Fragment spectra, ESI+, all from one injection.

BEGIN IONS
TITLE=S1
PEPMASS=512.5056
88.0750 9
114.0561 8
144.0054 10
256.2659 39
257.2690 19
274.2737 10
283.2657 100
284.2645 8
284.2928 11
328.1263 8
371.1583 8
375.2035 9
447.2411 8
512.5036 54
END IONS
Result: The ion is C32H66NO3+. A better scan would help confirm this. Retention 405 s.

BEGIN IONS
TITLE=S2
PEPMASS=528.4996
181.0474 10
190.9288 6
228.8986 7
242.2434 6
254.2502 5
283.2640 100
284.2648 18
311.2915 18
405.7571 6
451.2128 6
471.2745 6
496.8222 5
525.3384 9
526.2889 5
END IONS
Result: Tentative composition C32H66NO4+. A better scan would help confirm this. Retention 408 s.

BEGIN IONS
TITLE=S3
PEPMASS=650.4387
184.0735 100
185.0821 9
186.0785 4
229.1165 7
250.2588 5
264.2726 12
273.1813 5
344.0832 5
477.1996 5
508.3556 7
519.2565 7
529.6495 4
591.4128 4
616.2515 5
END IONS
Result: Probably PC 25:1;O, C33H64NO9P, as [M+H]+. (p = 0.76). Retention 408 s.

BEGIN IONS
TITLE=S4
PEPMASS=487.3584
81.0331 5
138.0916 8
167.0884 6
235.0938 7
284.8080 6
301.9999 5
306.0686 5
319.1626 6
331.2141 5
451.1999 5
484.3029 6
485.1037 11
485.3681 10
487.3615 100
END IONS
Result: Small ions: 81.0331 C5H5O+. Retention 413 s.

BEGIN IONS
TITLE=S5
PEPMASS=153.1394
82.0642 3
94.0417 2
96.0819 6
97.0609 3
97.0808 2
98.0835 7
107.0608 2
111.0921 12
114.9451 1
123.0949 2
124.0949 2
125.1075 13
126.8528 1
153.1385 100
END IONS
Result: Mass differences fit C2H4 to 125.1075, C3H6 to 111.0921. Tentative composition C9H17N2+. A better scan would help confirm this. (p = 0.85). Retention 413 s.

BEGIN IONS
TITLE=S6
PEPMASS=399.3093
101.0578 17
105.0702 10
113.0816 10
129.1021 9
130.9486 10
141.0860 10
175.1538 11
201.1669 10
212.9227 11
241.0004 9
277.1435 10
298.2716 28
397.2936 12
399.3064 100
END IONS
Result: Small ions: 129.1021 C6H13N2O+, 113.0816 C4H9N4+. Retention 414 s.

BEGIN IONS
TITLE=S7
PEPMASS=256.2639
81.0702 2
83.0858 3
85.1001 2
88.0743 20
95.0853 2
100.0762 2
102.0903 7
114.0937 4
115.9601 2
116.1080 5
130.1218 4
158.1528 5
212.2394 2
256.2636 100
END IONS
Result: Peaks explained: 158.1528 C9H20NO+, 130.1218 C7H16NO+, 102.0903 C5H12NO+, 100.0762 C5H10NO+, 83.0858 C6H11+, 81.0702 C6H9+. Ion C16H34NO+, likely [M+H]+ of C16H33NO; structure open. Retention 415 s.

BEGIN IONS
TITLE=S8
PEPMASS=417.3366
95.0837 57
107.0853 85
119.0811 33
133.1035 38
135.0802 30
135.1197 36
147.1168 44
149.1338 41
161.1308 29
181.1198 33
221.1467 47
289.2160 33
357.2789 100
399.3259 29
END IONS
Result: Assigned ions: 357.2789 C24H37O2+, 107.0853 C8H11+. The ion is C27H45O3+. Retention 416 s.

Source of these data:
Organism or sample type: Lactobacillus vaginalis
Acquired on: maXis
Study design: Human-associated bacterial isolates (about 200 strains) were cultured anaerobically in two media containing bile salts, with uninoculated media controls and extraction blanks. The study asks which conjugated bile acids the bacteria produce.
Medium: fecal culture medium with bile salts
Method: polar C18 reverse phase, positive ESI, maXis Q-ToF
Extract: methanol
Material: bacterial culture
Strain: Lactobacillus vaginalis EX336960VC12
Time: 72 h anaerobic incubation
Dataset: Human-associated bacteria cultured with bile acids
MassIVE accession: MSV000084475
